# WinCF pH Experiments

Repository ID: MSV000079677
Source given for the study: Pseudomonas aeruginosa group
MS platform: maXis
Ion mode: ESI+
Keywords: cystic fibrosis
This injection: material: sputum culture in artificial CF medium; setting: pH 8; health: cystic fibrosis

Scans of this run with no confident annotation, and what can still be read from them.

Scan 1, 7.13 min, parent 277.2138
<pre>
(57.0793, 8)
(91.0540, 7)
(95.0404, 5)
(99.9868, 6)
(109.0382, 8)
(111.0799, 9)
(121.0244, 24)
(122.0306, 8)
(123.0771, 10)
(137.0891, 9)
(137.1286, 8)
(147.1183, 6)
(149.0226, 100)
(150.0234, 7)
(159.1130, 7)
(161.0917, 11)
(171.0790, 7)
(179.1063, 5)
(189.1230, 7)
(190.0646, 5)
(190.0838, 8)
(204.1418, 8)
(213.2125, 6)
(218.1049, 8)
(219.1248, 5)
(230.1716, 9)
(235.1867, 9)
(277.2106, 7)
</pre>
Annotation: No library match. Formula: undetermined.

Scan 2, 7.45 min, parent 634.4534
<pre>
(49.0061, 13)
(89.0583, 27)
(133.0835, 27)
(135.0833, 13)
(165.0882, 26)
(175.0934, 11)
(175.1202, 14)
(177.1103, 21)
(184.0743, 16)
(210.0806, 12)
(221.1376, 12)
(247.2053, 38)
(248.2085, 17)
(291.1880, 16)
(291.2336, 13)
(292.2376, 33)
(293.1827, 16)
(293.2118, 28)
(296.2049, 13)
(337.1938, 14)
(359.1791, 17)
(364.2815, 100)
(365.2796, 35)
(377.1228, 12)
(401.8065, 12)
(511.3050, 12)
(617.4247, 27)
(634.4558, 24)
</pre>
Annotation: [M+NH4]+ of C33H60O10; best candidate, uncertain: Nonoxynol-9, CCCCCCCCCc1ccc(OCCOCCOCCOCCOCCOCCOCCOCCOCCO)cc1. Likely class: Phenol ethers.
Assigned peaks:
  221.1376 C10H21O5+
  247.2053 C17H27O+
  292.2376 C19H32O2+•
  293.2118 C18H29O3+
  296.2049 C13H30NO6+
  337.1938 C26H25+
  617.4247 C33H61O10+ (NH3 lost)
  634.4558 C33H64NO10+ precursor
Candidates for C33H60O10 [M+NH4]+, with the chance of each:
  Nonoxynol-9, CCCCCCCCCc1ccc(OCCOCCOCCOCCOCCOCCOCCOCCOCCO)cc1, p=0.62
  CCCCCCCCCc1ccccc1OCCOCCOCCOCCOCCOCCOCCOCCOCCO, p=0.03
  not listed, p=0.35

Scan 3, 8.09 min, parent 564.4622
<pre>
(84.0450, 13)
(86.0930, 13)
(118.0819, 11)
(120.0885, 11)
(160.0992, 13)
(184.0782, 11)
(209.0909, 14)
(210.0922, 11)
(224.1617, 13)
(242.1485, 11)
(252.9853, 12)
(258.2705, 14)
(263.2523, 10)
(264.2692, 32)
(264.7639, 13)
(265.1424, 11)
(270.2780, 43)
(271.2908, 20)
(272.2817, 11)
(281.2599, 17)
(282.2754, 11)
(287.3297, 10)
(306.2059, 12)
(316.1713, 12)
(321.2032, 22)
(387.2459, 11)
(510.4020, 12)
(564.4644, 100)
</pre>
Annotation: Best ion formula, uncertain: C34H62NO5+. Some main peaks are unassigned, so the spectrum may be mixed.

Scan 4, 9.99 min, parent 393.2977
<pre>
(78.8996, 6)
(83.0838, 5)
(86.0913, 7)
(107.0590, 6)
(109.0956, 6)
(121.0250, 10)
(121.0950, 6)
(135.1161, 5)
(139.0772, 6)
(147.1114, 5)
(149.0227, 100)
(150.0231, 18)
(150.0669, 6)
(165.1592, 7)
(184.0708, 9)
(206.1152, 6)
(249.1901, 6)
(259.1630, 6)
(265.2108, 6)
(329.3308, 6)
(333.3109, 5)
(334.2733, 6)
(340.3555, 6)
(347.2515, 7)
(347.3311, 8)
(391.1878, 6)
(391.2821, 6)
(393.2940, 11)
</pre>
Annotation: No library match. Formula: undetermined. Low-mass fragments fit 135.1161 C10H15+.

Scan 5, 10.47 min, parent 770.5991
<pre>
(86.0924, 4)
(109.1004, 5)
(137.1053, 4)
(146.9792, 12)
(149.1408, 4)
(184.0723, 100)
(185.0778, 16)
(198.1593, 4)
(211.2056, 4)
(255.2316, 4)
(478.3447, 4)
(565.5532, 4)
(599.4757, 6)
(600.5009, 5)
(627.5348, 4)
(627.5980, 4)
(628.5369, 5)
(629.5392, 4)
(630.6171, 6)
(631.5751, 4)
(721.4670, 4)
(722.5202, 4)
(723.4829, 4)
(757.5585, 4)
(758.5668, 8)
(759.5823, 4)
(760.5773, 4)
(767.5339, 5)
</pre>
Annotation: A weak lead: PC O-36:4, C44H82NO7P, [M+H]+. The selected precursor is its M+2 isotope peak.

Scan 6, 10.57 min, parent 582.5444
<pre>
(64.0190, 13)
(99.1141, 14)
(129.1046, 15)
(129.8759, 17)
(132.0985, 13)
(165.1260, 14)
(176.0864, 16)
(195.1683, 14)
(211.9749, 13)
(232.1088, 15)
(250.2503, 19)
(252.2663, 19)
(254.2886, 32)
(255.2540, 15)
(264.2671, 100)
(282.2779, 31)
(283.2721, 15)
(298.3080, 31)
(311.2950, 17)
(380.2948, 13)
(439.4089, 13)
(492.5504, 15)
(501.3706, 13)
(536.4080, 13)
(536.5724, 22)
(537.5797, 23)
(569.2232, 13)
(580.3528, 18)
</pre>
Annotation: Best ion formula, uncertain: C36H72NO4+. Some main peaks are unassigned, so the spectrum may be mixed.

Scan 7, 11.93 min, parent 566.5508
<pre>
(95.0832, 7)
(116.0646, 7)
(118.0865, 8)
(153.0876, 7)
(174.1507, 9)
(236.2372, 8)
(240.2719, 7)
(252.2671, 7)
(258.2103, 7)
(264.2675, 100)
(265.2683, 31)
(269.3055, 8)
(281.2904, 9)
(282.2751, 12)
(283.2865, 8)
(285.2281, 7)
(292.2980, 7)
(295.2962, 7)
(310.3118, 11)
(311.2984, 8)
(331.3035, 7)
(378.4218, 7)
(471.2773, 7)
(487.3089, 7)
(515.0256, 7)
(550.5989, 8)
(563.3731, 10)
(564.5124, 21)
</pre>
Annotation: Probably Cer 36:1;O2, C36H71NO3, as [M+H]+.
Assigned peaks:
  118.0865 C5H12NO2+
  236.2372 C16H30N+
  252.2671 C17H34N+
  264.2675 C18H34N+
  292.2980 C20H38N+
  310.3118 C20H40NO+

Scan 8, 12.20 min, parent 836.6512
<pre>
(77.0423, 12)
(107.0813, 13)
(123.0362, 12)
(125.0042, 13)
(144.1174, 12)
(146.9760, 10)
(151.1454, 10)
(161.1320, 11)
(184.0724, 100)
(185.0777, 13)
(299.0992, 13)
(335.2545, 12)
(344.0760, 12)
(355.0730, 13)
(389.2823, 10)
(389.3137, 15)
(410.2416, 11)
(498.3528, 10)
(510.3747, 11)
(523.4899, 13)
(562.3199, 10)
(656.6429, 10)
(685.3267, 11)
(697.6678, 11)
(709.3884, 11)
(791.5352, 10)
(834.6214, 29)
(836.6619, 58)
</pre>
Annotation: Best ion formula, uncertain: C49H91NO7P+.
